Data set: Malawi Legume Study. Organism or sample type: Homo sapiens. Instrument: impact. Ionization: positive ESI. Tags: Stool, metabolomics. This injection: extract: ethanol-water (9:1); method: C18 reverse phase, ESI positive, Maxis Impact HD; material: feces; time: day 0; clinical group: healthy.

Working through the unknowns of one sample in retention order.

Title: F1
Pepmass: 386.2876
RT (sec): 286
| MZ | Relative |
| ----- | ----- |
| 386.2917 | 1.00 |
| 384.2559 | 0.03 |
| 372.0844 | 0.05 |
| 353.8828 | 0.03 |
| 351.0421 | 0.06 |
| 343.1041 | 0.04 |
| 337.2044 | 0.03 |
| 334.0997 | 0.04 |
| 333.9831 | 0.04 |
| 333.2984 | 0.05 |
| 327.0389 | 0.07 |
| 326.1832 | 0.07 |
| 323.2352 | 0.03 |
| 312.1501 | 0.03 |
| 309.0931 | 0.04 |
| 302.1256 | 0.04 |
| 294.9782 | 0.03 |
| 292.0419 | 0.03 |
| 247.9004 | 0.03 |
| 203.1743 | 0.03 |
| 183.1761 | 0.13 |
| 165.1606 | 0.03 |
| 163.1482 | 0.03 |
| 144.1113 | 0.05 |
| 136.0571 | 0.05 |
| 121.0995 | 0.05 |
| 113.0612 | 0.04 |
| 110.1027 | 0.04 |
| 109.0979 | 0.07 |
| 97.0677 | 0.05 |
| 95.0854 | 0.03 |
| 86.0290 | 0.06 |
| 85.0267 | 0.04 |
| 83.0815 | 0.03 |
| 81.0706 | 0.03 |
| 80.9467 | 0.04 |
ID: Best ion formula, uncertain: C21H40NO5+. This scan alone may not settle the call.

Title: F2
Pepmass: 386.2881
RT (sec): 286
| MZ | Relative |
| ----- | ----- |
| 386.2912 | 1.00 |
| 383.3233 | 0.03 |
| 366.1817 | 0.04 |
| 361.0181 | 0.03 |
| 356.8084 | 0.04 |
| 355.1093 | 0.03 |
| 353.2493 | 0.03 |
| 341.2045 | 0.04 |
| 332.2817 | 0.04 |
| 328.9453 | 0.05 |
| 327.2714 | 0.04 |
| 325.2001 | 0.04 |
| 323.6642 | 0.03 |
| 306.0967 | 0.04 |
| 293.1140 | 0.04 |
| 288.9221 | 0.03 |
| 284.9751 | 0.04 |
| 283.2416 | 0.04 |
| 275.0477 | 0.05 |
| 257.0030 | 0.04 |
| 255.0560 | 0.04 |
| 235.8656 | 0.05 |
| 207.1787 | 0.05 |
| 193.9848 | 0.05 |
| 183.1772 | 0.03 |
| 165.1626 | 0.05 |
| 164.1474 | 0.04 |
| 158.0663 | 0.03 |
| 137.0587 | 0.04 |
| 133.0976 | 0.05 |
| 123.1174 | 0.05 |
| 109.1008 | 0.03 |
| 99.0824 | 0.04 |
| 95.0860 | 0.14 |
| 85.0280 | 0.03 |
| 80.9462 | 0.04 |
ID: Best ion formula, uncertain: C21H40NO5+. This scan alone may not settle the call.

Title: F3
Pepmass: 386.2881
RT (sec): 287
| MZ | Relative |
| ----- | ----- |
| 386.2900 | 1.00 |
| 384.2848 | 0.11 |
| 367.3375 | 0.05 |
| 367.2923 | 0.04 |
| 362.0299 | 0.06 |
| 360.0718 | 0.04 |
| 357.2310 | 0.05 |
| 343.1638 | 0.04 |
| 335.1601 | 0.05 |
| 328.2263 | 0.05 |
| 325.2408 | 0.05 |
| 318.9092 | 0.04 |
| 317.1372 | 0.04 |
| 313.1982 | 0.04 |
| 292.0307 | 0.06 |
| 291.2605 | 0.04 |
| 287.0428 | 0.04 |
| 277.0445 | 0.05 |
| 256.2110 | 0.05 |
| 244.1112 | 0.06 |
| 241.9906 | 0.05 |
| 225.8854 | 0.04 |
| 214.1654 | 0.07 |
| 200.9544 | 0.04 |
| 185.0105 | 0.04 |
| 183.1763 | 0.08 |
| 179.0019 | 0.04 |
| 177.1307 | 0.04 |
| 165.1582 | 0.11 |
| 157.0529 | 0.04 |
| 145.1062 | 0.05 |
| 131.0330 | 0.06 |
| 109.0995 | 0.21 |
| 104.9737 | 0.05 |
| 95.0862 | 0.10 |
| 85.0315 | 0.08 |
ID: Best ion formula, uncertain: C21H40NO5+. This scan alone may not settle the call.

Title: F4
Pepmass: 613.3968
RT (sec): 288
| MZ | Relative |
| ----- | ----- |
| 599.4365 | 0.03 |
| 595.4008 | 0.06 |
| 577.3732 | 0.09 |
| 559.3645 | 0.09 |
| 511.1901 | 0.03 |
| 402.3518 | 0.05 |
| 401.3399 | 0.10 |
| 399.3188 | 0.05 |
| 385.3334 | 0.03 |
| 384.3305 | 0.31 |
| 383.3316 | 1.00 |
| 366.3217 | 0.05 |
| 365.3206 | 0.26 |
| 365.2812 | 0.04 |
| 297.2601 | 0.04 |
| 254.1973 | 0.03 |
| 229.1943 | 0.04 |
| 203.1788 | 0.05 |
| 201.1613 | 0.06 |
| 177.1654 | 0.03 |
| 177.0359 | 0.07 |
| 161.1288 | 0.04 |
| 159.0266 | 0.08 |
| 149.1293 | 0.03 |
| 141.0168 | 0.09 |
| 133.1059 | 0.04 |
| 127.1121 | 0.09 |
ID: Tentatively cholestane-3,7,12,25-tetrol-3-glucuronide, CC(CCCC(C)(C)O)C1CCC2C3C(O)CC4CC(OC5OC(C(=O)O)C(O)C(O)C5O)CCC4(C)C3CC(O)C12C or a related isomer (C33H56O10, [M+H]+). Likely class: Steroids and steroid derivatives. Estimated probability 0.51.
Annotated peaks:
577.3732: C33H53O8+ loss of 2 H2O
559.3645: C33H51O7+ loss of 3 H2O
401.3399: C27H45O2+
383.3316: C27H43O+
297.2601: C22H33+
203.1788: C15H23+
141.0168: C6H5O4+
127.1121: C8H15O+
Structure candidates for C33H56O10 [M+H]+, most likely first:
cholestane-3,7,12,25-tetrol-3-glucuronide, CC(CCCC(C)(C)O)C1CCC2C3C(O)CC4CC(OC5OC(C(=O)O)C(O)C(O)C5O)CCC4(C)C3CC(O)C12C 20%
something else 80%

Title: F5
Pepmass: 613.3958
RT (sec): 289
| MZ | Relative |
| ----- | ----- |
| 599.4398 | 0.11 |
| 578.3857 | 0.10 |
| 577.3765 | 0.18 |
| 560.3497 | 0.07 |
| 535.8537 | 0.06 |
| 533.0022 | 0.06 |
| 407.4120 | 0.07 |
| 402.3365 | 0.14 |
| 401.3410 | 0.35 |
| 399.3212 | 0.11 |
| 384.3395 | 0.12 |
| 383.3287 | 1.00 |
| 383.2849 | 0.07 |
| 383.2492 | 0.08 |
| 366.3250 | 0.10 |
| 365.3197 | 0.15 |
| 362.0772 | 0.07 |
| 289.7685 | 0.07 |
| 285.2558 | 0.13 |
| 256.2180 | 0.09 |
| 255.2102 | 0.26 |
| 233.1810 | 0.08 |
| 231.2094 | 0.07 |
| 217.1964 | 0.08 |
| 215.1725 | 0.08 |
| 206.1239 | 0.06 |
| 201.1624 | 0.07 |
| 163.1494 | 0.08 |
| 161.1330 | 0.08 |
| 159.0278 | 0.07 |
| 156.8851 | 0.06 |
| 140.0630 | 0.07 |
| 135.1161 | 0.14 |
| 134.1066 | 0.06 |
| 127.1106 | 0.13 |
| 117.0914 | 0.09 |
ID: Best ion formula, uncertain: C33H57O10+. Likely class: Steroids and steroid derivatives. Estimated probability 0.78.
Annotated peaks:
577.3765: C33H53O8+ loss of 2 H2O
401.3410: C27H45O2+
383.3287: C27H43O+
285.2558: C21H33+
255.2102: C19H27+
231.2094: C17H27+
217.1964: C16H25+
201.1624: C15H21+
163.1494: C12H19+
161.1330: C12H17+
159.0278: C6H7O5+
135.1161: C10H15+
127.1106: C8H15O+
117.0914: C6H13O2+
Structure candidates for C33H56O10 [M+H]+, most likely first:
cholestane-3,7,12,25-tetrol-3-glucuronide, CC(CCCC(C)(C)O)C1CCC2C3C(O)CC4CC(OC5OC(C(=O)O)C(O)C(O)C5O)CCC4(C)C3CC(O)C12C 21%
CC(C)CC(CC(C)C1CCC2C3C(O)CC4CC(O)CCC4(C)C3CC(O)C12C)OC1OC(C(=O)O)C(O)C(O)C1O 4%
something else 75%

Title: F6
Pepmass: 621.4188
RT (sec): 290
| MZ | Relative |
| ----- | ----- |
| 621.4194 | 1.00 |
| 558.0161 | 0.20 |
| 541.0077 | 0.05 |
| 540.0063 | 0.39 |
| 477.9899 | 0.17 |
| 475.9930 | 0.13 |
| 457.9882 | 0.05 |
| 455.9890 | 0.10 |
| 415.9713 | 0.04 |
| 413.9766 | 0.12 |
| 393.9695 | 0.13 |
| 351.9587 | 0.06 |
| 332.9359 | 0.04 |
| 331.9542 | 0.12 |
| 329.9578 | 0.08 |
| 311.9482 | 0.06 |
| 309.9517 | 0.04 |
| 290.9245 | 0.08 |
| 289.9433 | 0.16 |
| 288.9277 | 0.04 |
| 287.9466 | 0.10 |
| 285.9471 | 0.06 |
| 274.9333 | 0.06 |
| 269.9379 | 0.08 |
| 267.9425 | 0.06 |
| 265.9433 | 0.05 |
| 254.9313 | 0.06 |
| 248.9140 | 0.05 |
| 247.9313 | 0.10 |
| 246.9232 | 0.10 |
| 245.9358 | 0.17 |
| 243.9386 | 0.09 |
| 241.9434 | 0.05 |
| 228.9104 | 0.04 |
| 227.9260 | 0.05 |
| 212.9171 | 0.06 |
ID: Composition C30H62NaO11+; not identified further. This ion alone may not settle the call. Some main peaks are unassigned, so the spectrum may be mixed.

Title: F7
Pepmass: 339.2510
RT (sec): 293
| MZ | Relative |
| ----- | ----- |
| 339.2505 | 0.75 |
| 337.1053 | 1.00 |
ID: Best ion formula, uncertain: C18H36NaO4+. This scan alone may not settle the call.

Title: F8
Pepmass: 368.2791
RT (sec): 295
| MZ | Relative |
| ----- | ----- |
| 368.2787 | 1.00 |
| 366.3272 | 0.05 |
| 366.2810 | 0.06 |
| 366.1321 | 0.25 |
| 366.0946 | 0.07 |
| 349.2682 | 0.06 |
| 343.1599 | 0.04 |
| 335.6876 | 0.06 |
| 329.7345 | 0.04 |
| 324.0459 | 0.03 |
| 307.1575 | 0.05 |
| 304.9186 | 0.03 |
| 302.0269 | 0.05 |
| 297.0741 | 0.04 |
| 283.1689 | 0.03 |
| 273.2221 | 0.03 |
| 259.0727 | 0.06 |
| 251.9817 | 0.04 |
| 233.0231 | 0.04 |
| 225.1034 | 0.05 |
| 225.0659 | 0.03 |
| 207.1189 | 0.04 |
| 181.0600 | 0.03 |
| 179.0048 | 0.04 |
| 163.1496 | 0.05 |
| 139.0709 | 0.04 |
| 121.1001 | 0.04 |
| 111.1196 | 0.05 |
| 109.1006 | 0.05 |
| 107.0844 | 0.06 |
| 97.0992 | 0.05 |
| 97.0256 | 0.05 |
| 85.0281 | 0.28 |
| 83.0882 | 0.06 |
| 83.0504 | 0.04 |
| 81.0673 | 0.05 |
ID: Best ion formula, uncertain: C21H38NO4+.

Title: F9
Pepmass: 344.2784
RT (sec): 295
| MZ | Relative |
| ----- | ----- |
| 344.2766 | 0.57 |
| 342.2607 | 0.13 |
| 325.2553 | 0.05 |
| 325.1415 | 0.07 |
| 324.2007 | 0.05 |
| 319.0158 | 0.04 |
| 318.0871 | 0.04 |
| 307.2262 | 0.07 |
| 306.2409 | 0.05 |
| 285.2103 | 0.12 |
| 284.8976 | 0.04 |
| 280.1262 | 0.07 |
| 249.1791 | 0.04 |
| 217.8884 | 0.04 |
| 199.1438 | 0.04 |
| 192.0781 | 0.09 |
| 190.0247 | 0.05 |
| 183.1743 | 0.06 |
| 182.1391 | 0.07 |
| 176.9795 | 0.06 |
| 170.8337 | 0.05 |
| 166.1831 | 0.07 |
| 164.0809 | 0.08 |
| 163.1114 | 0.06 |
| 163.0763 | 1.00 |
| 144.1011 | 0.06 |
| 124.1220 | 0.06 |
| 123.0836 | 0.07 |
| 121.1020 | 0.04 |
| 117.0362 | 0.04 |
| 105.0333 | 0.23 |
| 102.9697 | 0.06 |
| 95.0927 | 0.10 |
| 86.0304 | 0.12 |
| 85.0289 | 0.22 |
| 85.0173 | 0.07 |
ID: Composition C19H38NO4+; not identified further. This scan alone may not settle the call. Estimated probability 0.97.
Annotated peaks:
344.2766: C19H38NO4+ (precursor)
183.1743: C12H23O+ loss of C7H15NO3
163.1114: C11H15O+ loss of C8H23NO3
163.0763: C10H11O2+ loss of C9H27NO2
144.1011: C7H14NO2+
121.1020: C9H13+
105.0333: C7H5O+
85.0289: C4H5O2+

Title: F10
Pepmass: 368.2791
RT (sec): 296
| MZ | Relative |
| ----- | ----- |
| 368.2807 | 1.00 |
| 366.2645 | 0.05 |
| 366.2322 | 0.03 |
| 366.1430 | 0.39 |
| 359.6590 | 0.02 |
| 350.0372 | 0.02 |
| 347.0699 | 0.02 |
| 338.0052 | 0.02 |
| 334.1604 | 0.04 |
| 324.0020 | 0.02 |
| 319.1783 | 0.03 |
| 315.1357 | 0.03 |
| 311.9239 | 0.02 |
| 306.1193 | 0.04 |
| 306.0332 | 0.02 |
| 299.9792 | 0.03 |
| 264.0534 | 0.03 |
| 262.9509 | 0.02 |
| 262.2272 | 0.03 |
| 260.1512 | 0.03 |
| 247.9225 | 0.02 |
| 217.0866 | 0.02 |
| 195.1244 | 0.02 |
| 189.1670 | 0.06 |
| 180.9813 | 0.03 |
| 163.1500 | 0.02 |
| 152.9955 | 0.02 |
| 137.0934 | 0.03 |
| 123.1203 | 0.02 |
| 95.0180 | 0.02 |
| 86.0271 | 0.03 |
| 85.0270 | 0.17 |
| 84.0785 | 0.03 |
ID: Best ion formula, uncertain: C21H38NO4+. This scan alone may not settle the call.

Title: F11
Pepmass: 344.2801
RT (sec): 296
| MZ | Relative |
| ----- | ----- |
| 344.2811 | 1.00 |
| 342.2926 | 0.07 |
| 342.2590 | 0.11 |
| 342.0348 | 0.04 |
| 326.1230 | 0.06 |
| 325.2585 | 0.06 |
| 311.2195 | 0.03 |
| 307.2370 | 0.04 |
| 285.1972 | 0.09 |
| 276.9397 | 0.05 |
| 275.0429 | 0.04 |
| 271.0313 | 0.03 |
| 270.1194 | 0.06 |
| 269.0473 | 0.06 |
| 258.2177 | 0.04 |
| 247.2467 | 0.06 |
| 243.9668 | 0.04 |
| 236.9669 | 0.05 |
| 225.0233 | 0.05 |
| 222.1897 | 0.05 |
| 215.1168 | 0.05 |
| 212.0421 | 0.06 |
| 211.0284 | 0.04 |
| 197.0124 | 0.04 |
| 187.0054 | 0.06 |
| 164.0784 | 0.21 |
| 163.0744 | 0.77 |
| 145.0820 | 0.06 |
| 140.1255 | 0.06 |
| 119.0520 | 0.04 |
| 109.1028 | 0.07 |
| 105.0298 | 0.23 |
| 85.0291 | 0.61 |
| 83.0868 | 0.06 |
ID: Best ion formula, uncertain: C19H38NO4+. Estimated probability 0.73.
Annotated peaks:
344.2811: C19H38NO4+ (precursor)
163.0744: C10H11O2+ loss of C9H27NO2
85.0291: C4H5O2+
83.0868: C6H11+

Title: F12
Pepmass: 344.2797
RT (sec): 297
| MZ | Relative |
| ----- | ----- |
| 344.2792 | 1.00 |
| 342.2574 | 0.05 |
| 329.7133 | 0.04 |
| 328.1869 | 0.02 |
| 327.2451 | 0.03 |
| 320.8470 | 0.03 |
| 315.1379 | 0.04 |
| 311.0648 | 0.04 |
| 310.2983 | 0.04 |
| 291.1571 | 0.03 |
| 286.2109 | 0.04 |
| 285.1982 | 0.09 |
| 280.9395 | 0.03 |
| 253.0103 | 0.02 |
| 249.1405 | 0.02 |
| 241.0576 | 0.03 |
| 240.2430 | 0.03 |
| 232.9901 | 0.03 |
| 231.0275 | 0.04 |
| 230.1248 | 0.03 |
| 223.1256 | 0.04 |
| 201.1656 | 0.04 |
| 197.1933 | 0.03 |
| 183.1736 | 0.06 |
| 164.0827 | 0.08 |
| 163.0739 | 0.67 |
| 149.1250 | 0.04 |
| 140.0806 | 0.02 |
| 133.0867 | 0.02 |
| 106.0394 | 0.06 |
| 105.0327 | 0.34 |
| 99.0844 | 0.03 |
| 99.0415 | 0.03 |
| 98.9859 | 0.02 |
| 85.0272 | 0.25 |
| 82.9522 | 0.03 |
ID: Composition C19H38NO4+; not identified further. Likely class: Fatty Acyls. This scan alone may not settle the call. Estimated probability 0.97.
Annotated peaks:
344.2792: C19H38NO4+ (precursor)
183.1736: C12H23O+ loss of C7H15NO3
163.0739: C10H11O2+ loss of C9H27NO2
105.0327: C7H5O+
85.0272: C4H5O2+

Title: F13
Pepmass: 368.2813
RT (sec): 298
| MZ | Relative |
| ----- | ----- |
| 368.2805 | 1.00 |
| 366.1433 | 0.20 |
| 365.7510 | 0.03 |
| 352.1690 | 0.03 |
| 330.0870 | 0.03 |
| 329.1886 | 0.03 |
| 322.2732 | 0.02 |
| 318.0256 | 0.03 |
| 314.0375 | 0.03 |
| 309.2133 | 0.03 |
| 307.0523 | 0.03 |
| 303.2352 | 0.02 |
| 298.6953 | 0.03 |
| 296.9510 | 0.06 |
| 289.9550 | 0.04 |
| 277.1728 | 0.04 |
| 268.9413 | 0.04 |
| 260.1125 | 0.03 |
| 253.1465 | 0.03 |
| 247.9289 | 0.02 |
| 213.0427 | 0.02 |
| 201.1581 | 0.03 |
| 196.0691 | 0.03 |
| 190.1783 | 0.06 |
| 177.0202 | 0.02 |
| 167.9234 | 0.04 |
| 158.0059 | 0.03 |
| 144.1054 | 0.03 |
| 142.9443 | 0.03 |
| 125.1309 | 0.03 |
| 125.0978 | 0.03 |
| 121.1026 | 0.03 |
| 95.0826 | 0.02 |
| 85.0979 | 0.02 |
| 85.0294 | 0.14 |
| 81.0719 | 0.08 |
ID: Composition C21H38NO4+; not identified further. This scan alone may not settle the call.

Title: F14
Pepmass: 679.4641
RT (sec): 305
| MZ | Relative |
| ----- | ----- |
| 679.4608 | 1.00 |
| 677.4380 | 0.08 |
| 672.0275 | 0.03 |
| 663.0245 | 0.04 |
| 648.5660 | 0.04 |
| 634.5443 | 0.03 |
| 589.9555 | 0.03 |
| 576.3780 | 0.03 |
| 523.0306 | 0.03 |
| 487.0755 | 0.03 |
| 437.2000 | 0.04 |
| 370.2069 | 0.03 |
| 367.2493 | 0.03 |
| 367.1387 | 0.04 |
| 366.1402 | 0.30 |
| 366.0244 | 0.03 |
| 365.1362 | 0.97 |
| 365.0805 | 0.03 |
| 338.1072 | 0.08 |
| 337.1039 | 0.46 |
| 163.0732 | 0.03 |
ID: Best ion formula, uncertain: C33H68NaO12+. This ion alone may not settle the call.

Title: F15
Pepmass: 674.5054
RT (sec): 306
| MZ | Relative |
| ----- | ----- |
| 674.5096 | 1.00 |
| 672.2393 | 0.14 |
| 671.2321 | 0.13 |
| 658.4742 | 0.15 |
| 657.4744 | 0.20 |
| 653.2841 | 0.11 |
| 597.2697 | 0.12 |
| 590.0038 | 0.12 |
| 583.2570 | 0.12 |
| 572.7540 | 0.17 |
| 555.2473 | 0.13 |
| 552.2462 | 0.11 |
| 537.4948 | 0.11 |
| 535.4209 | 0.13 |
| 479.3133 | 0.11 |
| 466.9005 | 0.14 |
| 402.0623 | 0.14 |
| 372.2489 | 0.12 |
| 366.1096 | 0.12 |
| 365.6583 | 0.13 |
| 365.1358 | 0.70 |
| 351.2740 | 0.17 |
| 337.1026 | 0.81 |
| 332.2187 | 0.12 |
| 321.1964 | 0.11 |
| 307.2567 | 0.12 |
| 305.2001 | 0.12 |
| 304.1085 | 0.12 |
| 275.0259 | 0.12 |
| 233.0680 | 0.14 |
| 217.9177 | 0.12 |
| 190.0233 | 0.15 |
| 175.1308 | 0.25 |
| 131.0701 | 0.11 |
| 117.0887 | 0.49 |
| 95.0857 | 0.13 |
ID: Best ion formula, uncertain: C33H72NO12+. This scan alone may not settle the call.

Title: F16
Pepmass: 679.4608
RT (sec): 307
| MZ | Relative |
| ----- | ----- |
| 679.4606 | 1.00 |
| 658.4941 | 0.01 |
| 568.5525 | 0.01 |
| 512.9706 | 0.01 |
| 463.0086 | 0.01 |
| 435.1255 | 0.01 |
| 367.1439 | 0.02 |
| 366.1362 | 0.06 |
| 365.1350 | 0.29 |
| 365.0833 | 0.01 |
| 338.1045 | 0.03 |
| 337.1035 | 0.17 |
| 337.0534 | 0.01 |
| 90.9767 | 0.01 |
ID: Best ion formula, uncertain: C33H68NaO12+. This ion alone may not settle the call.
